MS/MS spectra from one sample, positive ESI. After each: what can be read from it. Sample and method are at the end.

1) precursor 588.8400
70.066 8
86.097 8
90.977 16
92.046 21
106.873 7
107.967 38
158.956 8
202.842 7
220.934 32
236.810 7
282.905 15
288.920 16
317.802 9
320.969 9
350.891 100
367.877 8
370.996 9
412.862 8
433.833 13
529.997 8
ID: Reads as inorganic or metal-containing ion. Confidence 0.80. tR 537 s.

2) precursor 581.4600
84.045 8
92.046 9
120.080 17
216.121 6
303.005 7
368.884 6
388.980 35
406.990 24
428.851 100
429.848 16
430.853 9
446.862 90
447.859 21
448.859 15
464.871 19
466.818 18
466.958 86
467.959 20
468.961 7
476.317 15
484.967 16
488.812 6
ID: Fragments with one fitting formula: 120.080 C8H10N+, 84.045 C4H6NO+. Commonly read as 120.080 (phenylalanine immonium), though other structures fit. Formula: undetermined. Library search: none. tR 518 s.

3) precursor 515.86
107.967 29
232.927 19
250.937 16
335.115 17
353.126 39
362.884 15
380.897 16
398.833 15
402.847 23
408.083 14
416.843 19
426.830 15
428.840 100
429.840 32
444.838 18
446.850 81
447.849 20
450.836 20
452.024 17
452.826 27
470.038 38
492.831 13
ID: Reads as inorganic or metal-containing ion. Confidence 0.80. tR 540 s.

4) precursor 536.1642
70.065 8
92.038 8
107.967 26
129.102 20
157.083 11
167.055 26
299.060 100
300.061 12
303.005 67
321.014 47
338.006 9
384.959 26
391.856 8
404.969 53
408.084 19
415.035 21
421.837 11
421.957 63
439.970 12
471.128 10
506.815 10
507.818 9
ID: Fragments with one fitting formula: 70.065 C4H8N+. Formula: undetermined. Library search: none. tR 514 s.

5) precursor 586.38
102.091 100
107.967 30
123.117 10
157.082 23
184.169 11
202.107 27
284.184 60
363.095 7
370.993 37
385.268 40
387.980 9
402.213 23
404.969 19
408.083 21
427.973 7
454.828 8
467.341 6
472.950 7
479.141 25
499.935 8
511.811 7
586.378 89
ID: Fragments with one fitting formula: 123.117 C9H15+, 102.091 C5H12NO+. Formula: undetermined. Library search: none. tR 504 s.

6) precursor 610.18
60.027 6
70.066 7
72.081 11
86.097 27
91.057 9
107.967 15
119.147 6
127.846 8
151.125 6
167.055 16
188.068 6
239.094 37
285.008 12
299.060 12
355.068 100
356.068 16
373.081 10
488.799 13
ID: Reads as siloxane background ion. Confidence 0.95. tR 554 s.

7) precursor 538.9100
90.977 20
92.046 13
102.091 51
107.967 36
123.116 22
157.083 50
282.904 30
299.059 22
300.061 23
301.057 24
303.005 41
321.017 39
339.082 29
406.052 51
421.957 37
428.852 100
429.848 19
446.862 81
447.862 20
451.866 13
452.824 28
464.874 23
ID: Reads as inorganic or metal-containing ion. Confidence 0.80. tR 512 s.

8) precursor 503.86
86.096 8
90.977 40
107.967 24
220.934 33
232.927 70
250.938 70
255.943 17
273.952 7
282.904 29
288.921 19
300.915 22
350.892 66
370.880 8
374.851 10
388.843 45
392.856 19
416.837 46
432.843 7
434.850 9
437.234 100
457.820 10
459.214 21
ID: Reads as inorganic or metal-containing ion. Confidence 0.80. tR 554 s.

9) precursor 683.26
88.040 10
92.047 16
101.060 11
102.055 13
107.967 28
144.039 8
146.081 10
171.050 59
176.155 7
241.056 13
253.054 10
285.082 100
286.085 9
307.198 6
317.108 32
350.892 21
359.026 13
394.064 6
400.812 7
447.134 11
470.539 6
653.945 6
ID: Fragments with one fitting formula: 102.055 C4H8NO2+, 101.060 C5H9O2+, 88.040 C3H6NO2+. Formula: undetermined. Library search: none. tR 538 s.

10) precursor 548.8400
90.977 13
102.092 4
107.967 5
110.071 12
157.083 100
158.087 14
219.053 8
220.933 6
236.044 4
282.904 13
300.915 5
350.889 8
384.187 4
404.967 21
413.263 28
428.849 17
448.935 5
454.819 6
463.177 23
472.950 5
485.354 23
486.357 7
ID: Reads as inorganic or metal-containing ion. This scan alone may not settle the call. Confidence 0.78. tR 508 s.

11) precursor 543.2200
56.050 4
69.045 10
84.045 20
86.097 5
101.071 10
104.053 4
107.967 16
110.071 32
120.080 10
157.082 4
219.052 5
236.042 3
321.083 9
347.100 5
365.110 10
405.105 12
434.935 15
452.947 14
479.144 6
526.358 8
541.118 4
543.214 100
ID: Fragments with one fitting formula: 110.071 C5H8N3+, 101.071 C4H9N2O+, 86.097 C5H12N+, 84.045 C4H6NO+, 69.045 C3H5N2+, 56.050 C3H6N+. Commonly read as 110.071 (histidine immonium), 84.045 (glutamate or glutamine fragment), though other structures fit. Formula: undetermined. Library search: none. tR 501 s.

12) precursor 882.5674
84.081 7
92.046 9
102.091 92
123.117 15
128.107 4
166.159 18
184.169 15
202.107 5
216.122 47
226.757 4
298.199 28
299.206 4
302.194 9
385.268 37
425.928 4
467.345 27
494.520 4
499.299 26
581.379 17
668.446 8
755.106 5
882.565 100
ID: Fragments with one fitting formula: 123.117 C9H15+, 84.081 C5H10N+. Formula: undetermined. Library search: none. tR 525 s.

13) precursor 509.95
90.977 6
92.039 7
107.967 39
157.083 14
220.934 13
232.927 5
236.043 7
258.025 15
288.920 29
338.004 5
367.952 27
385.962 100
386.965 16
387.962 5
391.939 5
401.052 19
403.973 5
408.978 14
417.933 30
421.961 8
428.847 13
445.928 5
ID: Reads as inorganic or metal-containing ion. Confidence 0.80. tR 514 s.

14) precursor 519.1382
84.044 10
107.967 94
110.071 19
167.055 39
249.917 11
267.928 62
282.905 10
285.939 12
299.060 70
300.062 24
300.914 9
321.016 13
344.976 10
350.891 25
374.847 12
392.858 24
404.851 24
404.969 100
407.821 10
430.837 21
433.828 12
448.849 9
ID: Fragments with one fitting formula: 110.071 C5H8N3+, 84.044 C4H6NO+. Commonly read as 110.071 (histidine immonium), though other structures fit. Formula: undetermined. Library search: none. tR 540 s.

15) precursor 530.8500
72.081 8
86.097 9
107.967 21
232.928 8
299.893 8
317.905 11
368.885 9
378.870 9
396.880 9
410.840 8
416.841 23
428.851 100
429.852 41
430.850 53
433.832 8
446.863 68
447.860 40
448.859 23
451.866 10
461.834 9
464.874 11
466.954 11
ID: Reads as inorganic or metal-containing ion. Confidence 0.80. tR 555 s.

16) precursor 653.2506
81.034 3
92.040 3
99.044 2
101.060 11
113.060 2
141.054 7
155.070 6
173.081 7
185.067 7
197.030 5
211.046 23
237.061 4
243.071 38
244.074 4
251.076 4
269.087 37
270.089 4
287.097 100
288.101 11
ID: Formula: undetermined. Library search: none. tR 522 s.

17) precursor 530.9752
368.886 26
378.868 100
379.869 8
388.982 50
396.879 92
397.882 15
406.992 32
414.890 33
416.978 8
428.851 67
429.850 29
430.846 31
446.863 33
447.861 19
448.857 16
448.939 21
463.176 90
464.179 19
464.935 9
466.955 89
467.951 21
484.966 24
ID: Reads as inorganic or metal-containing ion. Confidence 0.80. tR 497 s.

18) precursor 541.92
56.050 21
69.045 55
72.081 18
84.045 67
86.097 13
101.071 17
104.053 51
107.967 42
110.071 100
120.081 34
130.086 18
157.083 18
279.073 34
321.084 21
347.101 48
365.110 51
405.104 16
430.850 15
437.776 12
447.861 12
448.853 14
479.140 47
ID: Fragments with one fitting formula: 120.081 C8H10N+, 110.071 C5H8N3+, 101.071 C4H9N2O+, 86.097 C5H12N+, 84.045 C4H6NO+, 72.081 C4H10N+, 69.045 C3H5N2+, 56.050 C3H6N+. Commonly read as 120.081 (phenylalanine immonium), 110.071 (histidine immonium), 84.045 (glutamate or glutamine fragment), though other structures fit. Formula: undetermined. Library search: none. tR 502 s.

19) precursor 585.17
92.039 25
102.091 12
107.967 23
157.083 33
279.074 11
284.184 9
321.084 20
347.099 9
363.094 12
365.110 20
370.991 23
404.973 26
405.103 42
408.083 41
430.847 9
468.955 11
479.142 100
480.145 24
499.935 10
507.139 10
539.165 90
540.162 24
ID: Fragments with one fitting formula: 102.091 C5H12NO+. Formula: undetermined. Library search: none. tR 510 s.

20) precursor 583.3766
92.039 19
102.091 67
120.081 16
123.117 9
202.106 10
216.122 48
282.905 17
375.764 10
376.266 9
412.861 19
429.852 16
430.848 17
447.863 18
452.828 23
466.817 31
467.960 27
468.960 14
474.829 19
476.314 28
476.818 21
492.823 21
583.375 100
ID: Fragments with one fitting formula: 123.117 C9H15+, 120.081 C8H10N+, 102.091 C5H12NO+. Commonly read as 120.081 (phenylalanine immonium), though other structures fit. Formula: undetermined. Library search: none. tR 528 s.

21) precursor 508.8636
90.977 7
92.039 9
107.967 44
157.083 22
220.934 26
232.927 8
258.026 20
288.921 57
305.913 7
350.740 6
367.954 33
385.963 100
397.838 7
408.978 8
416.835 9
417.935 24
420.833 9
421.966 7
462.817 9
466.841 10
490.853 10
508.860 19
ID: Reads as inorganic or metal-containing ion. Confidence 0.80. tR 518 s.

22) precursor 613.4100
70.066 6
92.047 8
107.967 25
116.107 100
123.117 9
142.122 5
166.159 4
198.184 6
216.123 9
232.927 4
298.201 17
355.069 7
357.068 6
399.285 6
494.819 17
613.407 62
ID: Fragments with one fitting formula: 123.117 C9H15+, 70.066 C4H8N+. Formula: undetermined. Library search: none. tR 547 s.

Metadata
Sample origin: Nostoc punctiforme
Instrument: Q Exactive
Preparation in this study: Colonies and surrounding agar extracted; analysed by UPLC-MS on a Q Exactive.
Genotype: wild type
Strain: ATCC 29133 (PCC 73102)
Extract: colony and surrounding agar
Dataset: Nostoc punctiforme ATCC 29133
